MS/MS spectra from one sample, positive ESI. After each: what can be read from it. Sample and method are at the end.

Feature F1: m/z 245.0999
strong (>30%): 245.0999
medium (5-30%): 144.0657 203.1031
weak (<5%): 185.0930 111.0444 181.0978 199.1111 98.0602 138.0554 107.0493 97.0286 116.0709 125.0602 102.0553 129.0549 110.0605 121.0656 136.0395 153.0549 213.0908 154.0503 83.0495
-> Best ion formula, uncertain: C9H18NaO6+. This scan alone may not settle the call. Retention time: 1.4 min.

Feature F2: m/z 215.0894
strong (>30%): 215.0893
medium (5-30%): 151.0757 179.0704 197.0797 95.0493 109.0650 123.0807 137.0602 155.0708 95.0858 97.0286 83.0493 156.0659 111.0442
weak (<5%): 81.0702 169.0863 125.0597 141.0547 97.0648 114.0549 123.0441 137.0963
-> Ion C8H16NaO5+, likely [M+Na]+ of C8H16O5; structure open. This scan alone may not settle the call. Retention time: 1.4 min.

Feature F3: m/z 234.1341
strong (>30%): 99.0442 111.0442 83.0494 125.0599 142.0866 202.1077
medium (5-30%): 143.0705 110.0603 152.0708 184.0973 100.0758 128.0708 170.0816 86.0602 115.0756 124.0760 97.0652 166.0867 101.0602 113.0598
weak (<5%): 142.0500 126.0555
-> Main product ions: 202.1077 C9H16NO4+, 142.0866 C7H12NO2+, 125.0599 C7H9O2+, 111.0442 C6H7O2+, 99.0442 C5H7O2+, 83.0494 C5H7O+. [M+H]+ of C10H19NO5; a weak lead is N-(4-hydroxy-2,5-dimethoxy-6-methyloxan-3-yl)acetamide, COC1OC(C)C(OC)C(O)C1NC(C)=O or something close to it. Class: Organooxygen compounds. Retention time: 1.5 min.

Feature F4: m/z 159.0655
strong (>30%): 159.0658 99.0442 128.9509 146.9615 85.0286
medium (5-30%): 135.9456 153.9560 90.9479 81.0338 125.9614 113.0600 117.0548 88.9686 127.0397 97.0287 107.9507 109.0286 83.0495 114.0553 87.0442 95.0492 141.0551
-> Ion C7H11O4+, likely [M+H]+ of C7H10O4; structure open. Retention time: 1.5 min.

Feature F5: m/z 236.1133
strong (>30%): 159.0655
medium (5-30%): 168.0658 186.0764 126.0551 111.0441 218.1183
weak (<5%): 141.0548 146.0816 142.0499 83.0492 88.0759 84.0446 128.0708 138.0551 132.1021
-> Main product ions: 186.0764 C8H12NO4+, 168.0658 C8H10NO3+, 159.0655 C7H11O4+, 141.0548 C7H9O3+, 126.0551 C6H8NO2+, 111.0441 C6H7O2+. Best ion formula, uncertain: C9H18NO6+. Retention time: 1.5 min.
Structure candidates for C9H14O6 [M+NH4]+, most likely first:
  0.30 triacetin, CC(=O)OCC(COC(C)=O)OC(C)=O
  0.70 none of these

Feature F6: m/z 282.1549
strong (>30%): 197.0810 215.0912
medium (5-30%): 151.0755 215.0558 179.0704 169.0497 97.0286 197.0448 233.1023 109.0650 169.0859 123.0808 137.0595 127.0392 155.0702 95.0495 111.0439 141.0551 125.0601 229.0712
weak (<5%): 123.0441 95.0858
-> Best ion formula, uncertain: C11H24NO7+. Retention time: 1.5 min.

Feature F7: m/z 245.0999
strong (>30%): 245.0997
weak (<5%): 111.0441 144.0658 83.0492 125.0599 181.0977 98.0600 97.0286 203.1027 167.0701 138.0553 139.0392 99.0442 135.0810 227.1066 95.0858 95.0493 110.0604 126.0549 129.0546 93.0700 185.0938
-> Low-mass fragments fit 138.0553 C7H8NO2+, 98.0600 C5H8NO+, 83.0492 C5H7O+. Retention time: 1.5 min.

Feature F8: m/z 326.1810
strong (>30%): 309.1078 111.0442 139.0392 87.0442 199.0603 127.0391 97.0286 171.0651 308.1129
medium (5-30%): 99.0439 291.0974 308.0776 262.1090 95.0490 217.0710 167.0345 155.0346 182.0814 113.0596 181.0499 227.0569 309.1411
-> Low-mass fragments fit 111.0442 C6H7O2+, 97.0286 C5H5O2+, 87.0442 C4H7O2+. Retention time: 1.5 min.

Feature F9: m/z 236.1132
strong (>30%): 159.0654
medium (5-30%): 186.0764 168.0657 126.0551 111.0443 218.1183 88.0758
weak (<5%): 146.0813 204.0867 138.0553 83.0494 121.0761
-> Likely triacetin, CC(=O)OCC(COC(C)=O)OC(C)=O (C9H14O6, [M+NH4]+). Retention time: 1.6 min.
Structure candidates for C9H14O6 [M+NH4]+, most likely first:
  0.78 triacetin, CC(=O)OCC(COC(C)=O)OC(C)=O
  0.08 1,1-diacetyloxypropan-2-yl acetate, CC(=O)OC(C)C(OC(C)=O)OC(C)=O
  0.14 none of these

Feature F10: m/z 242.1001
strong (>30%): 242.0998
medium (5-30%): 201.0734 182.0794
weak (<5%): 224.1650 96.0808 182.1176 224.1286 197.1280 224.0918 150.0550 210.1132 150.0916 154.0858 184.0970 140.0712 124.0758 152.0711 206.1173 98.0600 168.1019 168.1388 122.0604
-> Best ion formula, uncertain: C9H17NNaO5+. Retention time: 1.6 min.

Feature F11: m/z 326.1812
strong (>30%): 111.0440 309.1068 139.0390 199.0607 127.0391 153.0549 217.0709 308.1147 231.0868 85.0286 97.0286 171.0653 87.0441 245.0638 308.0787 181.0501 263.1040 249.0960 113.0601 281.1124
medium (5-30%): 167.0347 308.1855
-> Best ion formula, uncertain: C13H28NO8+. The call may need more than this one scan. Retention time: 1.6 min.

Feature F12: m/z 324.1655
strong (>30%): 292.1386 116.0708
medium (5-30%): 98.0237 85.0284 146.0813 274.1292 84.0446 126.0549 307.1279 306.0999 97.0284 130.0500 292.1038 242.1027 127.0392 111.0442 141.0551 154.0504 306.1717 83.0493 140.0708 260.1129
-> Formula candidates: C13H26NO8+, score 0.79. If C13H26NO8+: fragments: 292.1386 C12H22NO7+, 274.1292 C12H20NO6+, 85.0284 C4H5O2+. Mass differences fit CH4O to 292.1386. Retention time: 1.7 min.

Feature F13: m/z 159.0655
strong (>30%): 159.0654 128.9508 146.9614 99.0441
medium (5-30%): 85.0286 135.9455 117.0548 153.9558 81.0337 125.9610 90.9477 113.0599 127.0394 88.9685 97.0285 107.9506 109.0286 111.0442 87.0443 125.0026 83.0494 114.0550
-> Fragments: 127.0394 C6H7O3+, 117.0548 C5H9O3+, 113.0599 C6H9O2+, 99.0441 C5H7O2+, 85.0286 C4H5O2+, 81.0337 C5H5O+. Ion formula C7H11O4+; adduct and structure open. Possibly formed in the source. Retention time: 1.7 min.

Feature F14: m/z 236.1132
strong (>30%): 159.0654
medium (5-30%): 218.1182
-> Likely triacetin, CC(=O)OCC(COC(C)=O)OC(C)=O (C9H14O6, [M+NH4]+). Retention time: 1.7 min.
Structure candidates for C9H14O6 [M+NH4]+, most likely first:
  0.79 triacetin, CC(=O)OCC(COC(C)=O)OC(C)=O
  0.04 1,1-diacetyloxypropan-2-yl acetate, CC(=O)OC(C)C(OC(C)=O)OC(C)=O
  0.17 none of these

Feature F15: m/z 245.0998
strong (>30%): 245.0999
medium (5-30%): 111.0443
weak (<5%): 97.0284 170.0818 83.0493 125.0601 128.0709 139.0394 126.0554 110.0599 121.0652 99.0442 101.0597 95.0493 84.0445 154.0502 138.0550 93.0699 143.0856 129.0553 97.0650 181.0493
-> Ion C9H18NaO6+, likely [M+Na]+ of C9H18O6; structure open. This scan alone may not settle the call. Retention time: 1.7 min.

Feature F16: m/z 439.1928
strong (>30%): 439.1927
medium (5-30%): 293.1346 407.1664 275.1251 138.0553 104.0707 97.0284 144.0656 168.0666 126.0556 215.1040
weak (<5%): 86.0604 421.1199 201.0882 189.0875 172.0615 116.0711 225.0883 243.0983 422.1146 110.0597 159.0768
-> Main product ions: 407.1664 C16H27N2O10+, 293.1346 C11H21N2O7+, 275.1251 C11H19N2O6+. Best ion formula, uncertain: C17H31N2O11+. Retention time: 1.7 min.

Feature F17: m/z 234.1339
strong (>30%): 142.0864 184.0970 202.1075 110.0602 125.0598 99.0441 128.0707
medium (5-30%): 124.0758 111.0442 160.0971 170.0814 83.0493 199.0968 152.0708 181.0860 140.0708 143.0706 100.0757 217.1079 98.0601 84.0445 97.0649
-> Fragment formulas: 202.1075 C9H16NO4+, 184.0970 C9H14NO3+, 142.0864 C7H12NO2+, 110.0602 C6H8NO+. [M+H]+ of C10H19NO5; a weak lead is N-(4-hydroxy-2,5-dimethoxy-6-methyloxan-3-yl)acetamide, COC1OC(C)C(OC)C(O)C1NC(C)=O or something close to it. Class: Organooxygen compounds. Retention time: 1.7 min.

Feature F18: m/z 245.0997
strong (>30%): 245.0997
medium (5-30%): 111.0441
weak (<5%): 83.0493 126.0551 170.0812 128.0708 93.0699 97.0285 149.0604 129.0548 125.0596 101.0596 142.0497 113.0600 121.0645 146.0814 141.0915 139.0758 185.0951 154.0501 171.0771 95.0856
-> Ion C9H18NaO6+, likely [M+Na]+ of C9H18O6; structure open. Retention time: 1.8 min.

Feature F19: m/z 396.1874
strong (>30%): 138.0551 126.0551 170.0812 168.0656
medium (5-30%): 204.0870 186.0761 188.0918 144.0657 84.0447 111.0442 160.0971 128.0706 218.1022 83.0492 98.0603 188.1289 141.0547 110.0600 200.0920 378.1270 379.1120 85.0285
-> Peaks explained: 170.0812 C8H12NO3+, 168.0656 C8H10NO3+, 138.0551 C7H8NO2+, 126.0551 C6H8NO2+. [M+H]+ of C16H29NO10; a weak lead is COC1OC(C)C(OC2OC(CO)C(O)C(OC)C2NC(C)=O)C(O)C1O or something close to it. Class: Organooxygen compounds. Retention time: 1.8 min.

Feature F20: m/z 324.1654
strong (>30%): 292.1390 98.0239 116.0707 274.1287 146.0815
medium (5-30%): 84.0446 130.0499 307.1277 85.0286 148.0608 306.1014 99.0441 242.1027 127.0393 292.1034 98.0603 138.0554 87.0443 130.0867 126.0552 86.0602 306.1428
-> Best ion formula, uncertain: C13H26NO8+. Another ion of the same compound would help confirm this. Retention time: 1.9 min.

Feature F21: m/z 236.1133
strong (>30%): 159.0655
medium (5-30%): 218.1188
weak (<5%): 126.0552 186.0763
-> Likely triacetin, CC(=O)OCC(COC(C)=O)OC(C)=O (C9H14O6, [M+NH4]+). Retention time: 1.9 min.
Structure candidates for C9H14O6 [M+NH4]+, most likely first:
  0.79 triacetin, CC(=O)OCC(COC(C)=O)OC(C)=O
  0.04 1,1-diacetyloxypropan-2-yl acetate, CC(=O)OC(C)C(OC(C)=O)OC(C)=O
  0.17 none of these

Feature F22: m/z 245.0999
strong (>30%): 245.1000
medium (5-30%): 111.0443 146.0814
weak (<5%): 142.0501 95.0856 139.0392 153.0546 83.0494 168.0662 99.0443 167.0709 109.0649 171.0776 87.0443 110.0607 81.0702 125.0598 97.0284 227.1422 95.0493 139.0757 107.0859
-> Main product ions: 153.0546 C8H9O3+, 139.0392 C7H7O3+, 111.0443 C6H7O2+, 99.0443 C5H7O2+, 95.0856 C7H11+, 83.0494 C5H7O+. Best ion formula, uncertain: C9H18NaO6+. Retention time: 1.9 min.

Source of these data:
Study organism: Coral reef
Material: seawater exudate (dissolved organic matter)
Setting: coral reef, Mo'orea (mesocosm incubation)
Project: IIN - Coral Reef Metabolites Moorea
Tags: GNPS, iin, coral reef, Moorea
Accession: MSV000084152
